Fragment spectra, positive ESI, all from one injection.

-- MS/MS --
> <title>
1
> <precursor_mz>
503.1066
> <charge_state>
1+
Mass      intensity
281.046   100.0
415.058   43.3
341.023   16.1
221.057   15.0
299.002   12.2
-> Likely siloxane background ion. A better scan would help confirm this. (p = 0.93). Observed at 1144 s.

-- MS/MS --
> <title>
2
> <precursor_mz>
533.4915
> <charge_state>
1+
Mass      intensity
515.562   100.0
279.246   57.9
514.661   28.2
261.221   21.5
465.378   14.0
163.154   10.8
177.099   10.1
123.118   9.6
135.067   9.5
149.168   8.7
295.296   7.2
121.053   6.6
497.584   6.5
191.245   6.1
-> Tentative composition C35H65O3+. A better scan would help confirm this. Some main peaks are unassigned, so the spectrum may be mixed. Observed at 1133 s.

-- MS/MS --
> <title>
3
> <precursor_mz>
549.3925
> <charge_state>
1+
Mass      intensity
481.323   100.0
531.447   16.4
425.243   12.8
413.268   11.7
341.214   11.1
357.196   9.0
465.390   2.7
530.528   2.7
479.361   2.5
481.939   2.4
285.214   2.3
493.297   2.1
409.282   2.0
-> Tentative composition C36H53O4+. Some main peaks are unassigned, so the spectrum may be mixed. Observed at 1100 s.

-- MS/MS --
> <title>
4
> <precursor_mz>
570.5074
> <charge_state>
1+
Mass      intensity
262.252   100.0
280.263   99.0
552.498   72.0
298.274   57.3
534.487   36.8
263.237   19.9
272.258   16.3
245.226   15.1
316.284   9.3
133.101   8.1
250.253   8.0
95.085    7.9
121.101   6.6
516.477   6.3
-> Ion C34H68NO5+, likely [M+H]+ of C34H67NO5; structure open. (p = 0.97). Observed at 1098 s.
Peak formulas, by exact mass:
- 552.498 C34H66NO4+ (H2O lost)
- 534.487 C34H64NO3+ (2 H2O lost)
- 516.477 C34H62NO2+ (3 H2O lost)
- 316.284 C18H38NO3+
- 298.274 C18H36NO2+
- 280.263 C18H34NO+
- 272.258 C16H34NO2+
- 263.237 C18H31O+
- 262.252 C18H32N+
- 250.253 C17H32N+
- 245.226 C18H29+
- 133.101 C10H13+
- 121.101 C9H13+
- 95.085 C7H11+

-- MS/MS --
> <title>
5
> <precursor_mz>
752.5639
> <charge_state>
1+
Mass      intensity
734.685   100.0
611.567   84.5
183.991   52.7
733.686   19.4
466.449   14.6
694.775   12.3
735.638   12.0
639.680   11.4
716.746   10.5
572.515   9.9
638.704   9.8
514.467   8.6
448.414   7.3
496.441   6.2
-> Tentative composition C43H78NO9+. Another ion of the same compound would help confirm this. Observed at 1128 s.

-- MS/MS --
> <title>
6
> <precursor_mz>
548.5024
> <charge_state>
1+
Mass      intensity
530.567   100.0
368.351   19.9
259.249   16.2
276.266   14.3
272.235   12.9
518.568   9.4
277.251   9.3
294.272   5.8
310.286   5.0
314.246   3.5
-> Ion formula C35H66NO3+; adduct and structure open. A better scan would help confirm this. Some main peaks are unassigned, so the spectrum may be mixed. Observed at 1113 s.

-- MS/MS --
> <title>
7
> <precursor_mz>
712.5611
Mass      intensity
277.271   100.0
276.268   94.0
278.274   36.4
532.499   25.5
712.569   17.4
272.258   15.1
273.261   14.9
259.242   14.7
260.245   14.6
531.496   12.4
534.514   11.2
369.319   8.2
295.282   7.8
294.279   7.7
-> Tentative composition C41H76NO8+. The selected precursor is its M+2 isotope peak. (p = 0.89). Observed at 1115 s.

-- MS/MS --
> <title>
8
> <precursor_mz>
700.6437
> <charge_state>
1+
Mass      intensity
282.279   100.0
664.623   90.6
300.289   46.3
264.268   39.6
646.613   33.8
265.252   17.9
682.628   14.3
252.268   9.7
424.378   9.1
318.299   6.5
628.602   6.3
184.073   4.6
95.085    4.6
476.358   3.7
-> Ion C42H86NO6+, likely [M+H]+ of C42H85NO6; structure open. (p = 0.99). Observed at 1117 s.
Peak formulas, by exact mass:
- 664.623 C42H82NO4+ (2 H2O lost)
- 646.613 C42H80NO3+ (3 H2O lost)
- 628.602 C42H78NO2+ (H8O4 lost)
- 318.299 C18H40NO3+
- 300.289 C18H38NO2+
- 282.279 C18H36NO+
- 265.252 C18H33O+
- 264.268 C18H34N+
- 252.268 C17H34N+
- 95.085 C7H11+

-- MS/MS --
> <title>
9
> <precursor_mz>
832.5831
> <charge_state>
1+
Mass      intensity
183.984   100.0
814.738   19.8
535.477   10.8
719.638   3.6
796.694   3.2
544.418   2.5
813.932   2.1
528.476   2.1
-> Tentative composition C48H83NO8P+. A better scan would help confirm this. Some main peaks are unassigned, so the spectrum may be mixed. Observed at 1111 s.

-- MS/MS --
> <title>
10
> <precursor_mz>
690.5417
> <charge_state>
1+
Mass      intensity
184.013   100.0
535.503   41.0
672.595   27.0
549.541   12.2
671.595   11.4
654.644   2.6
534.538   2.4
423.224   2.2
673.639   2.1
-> Tentative composition C38H77NO7P+. A better scan would help confirm this. (p = 0.73). Observed at 1100 s.

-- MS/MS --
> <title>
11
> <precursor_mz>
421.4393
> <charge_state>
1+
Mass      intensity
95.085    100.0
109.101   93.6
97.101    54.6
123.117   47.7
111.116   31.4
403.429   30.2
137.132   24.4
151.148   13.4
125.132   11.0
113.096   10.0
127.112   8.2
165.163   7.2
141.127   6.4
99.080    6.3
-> Ion C29H57O+, likely [M+H]+ of C29H56O; structure open. (p = 0.80). Observed at 1126 s.
Peak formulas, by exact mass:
- 403.429 C29H55+ (H2O lost)
- 165.163 C12H21+
- 151.148 C11H19+
- 141.127 C9H17O+
- 137.132 C10H17+
- 127.112 C8H15O+
- 125.132 C9H17+
- 123.117 C9H15+
- 113.096 C7H13O+
- 111.116 C8H15+
- 109.101 C8H13+
- 99.080 C6H11O+
- 97.101 C7H13+
- 95.085 C7H11+
Possible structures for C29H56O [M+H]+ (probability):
- 18% nonacos-10-en-2-one, CCCCCCCCCCCCCCCCCCC=CCCCCCCCC(C)=O
- 82% none of these

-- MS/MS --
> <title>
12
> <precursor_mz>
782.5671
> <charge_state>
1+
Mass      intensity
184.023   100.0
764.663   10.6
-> Likely the lipid PC 36:4 (C44H80NO8P, [M+H]+). (p = 0.81). Observed at 1101 s.
Peak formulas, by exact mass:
- 184.023 C7H6NO5+

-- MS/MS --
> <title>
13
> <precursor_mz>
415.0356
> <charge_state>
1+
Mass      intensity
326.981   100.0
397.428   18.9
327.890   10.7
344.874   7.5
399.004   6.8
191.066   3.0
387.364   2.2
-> Likely inorganic or metal-containing ion. A better scan would help confirm this. (p = 0.78). Observed at 1144 s.

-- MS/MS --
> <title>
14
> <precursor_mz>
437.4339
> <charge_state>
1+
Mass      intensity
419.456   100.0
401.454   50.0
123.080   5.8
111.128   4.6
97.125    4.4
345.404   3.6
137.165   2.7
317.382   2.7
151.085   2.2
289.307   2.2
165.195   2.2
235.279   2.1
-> Ion formula C29H57O2+; adduct and structure open. A better scan would help confirm this. Some main peaks are unassigned, so the spectrum may be mixed. Observed at 1106 s.

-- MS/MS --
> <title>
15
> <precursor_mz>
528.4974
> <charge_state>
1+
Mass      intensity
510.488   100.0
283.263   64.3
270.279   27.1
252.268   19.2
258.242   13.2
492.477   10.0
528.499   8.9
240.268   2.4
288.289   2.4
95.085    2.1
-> A weak lead: Cer 32:0;O3, C32H65NO4, [M+H]+. (p = 0.62). Observed at 1102 s.
Peak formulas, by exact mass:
- 528.499 C32H66NO4+ precursor
- 510.488 C32H64NO3+ (H2O lost)
- 492.477 C32H62NO2+ (2 H2O lost)
- 283.263 C18H35O2+
- 270.279 C17H36NO+
- 258.242 C15H32NO2+
- 252.268 C17H34N+

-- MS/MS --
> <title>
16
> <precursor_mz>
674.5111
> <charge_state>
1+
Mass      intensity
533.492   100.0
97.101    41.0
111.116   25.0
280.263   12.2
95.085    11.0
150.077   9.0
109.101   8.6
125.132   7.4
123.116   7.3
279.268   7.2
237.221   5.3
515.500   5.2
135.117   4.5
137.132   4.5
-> Ion C37H73NO7P+, likely [M+H]+ of C37H72NO7P; structure open. (p = 0.80). Observed at 1131 s.
Peak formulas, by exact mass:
- 533.492 C35H65O3+ (C2H8NO4P lost)
- 515.500 C32H67O4+ (C5H6NO3P lost)
- 280.263 C18H34NO+
- 279.268 C19H35O+
- 237.221 C16H29O+
- 137.132 C10H17+
- 135.117 C10H15+
- 125.132 C9H17+
- 123.116 C9H15+
- 111.116 C8H15+
- 109.101 C8H13+
- 97.101 C7H13+
- 95.085 C7H11+

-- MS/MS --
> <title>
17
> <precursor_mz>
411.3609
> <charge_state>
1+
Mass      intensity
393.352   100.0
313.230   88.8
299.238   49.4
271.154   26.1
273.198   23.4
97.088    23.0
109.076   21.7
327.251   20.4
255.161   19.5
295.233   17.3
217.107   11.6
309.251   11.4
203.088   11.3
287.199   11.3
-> Tentative composition C29H47O+. Some main peaks are unassigned, so the spectrum may be mixed. Observed at 1115 s.

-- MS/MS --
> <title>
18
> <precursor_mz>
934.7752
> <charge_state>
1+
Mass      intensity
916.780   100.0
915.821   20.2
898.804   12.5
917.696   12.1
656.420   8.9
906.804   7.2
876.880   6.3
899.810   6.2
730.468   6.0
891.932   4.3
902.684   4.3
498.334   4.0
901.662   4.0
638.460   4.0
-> Tentative composition C60H102NO6+. The selected precursor is its M+2 isotope peak. Observed at 1105 s.

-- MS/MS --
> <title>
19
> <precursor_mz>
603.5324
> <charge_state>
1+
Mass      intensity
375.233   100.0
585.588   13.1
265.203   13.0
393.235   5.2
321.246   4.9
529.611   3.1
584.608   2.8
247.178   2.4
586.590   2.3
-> Tentative composition C39H71O4+. Some main peaks are unassigned, so the spectrum may be mixed. Observed at 1096 s.

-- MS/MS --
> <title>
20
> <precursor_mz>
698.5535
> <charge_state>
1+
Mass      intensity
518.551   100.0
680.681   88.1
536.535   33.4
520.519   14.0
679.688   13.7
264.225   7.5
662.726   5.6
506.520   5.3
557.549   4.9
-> Likely inorganic or metal-containing ion. (p = 0.65). Observed at 1138 s.

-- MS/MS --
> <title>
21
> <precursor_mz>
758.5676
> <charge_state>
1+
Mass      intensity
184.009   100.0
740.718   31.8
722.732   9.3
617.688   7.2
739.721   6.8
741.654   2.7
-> Tentative composition C42H81NO8P+. Observed at 1131 s.

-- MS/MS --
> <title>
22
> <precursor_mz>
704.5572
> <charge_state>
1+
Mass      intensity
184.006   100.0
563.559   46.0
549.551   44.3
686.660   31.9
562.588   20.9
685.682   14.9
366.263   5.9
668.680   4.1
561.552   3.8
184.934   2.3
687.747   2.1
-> Tentative composition C39H79NO7P+. A better scan would help confirm this. Observed at 1135 s.

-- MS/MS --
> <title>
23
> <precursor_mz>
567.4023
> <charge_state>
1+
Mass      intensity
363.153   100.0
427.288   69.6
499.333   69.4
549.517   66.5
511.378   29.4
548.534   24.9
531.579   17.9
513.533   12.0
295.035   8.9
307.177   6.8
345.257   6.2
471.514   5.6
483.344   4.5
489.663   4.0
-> Tentative composition C36H55O5+. Some main peaks are unassigned, so the spectrum may be mixed. Observed at 1098 s.

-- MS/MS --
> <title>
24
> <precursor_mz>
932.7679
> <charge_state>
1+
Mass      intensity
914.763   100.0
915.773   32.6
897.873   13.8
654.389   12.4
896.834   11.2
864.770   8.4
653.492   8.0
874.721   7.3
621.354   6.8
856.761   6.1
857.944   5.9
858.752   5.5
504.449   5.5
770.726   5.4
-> Tentative composition C60H102NO6+. Observed at 1113 s.

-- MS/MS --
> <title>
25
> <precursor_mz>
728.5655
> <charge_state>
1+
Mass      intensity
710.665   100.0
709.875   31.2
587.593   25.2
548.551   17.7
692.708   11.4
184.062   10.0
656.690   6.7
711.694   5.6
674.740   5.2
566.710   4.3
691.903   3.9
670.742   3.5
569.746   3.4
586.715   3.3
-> Tentative composition C41H78NO9+. A better scan would help confirm this. Some main peaks are unassigned, so the spectrum may be mixed. Observed at 1119 s.

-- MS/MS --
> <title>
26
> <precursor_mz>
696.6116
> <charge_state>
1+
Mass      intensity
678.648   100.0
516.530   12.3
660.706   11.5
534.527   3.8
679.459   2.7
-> Likely inorganic or metal-containing ion. (p = 0.80). Observed at 1089 s.

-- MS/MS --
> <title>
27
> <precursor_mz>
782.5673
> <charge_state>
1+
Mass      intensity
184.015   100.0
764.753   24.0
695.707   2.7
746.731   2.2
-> Likely the lipid PC 36:4 (C44H80NO8P, [M+H]+). (p = 0.80). Observed at 1136 s.
Peak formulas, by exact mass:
- 184.015 C7H7NO3P+

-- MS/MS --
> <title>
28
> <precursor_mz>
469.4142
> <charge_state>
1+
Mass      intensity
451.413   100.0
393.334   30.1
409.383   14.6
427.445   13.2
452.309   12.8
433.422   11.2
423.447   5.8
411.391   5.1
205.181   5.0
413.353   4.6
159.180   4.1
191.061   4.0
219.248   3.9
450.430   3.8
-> Ion formula C31H53N2O+; adduct and structure open. A better scan would help confirm this. Some main peaks are unassigned, so the spectrum may be mixed. Observed at 1091 s.

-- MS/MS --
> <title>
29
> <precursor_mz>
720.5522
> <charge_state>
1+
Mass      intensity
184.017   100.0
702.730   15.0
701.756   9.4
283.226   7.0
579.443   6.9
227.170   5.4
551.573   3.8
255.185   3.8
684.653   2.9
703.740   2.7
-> Tentative composition C39H79NO8P+. A better scan would help confirm this. Observed at 1138 s.

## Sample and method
Source given for the study: soil microbial community
Instrument: LTQ Orbitrap Velos Pro
Study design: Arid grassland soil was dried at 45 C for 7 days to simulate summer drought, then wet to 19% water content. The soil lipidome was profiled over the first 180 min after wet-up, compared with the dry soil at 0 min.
This injection: method: LC-MS/MS positive mode, reversed-phase lipidomics; time: 10 min after wet-up; treatment: rewetting with water to 19% gravimetric water; material: arid grassland soil
Dataset: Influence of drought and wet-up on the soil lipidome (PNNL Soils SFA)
Tags: soil lipidomics, drought, wet-up
Accession: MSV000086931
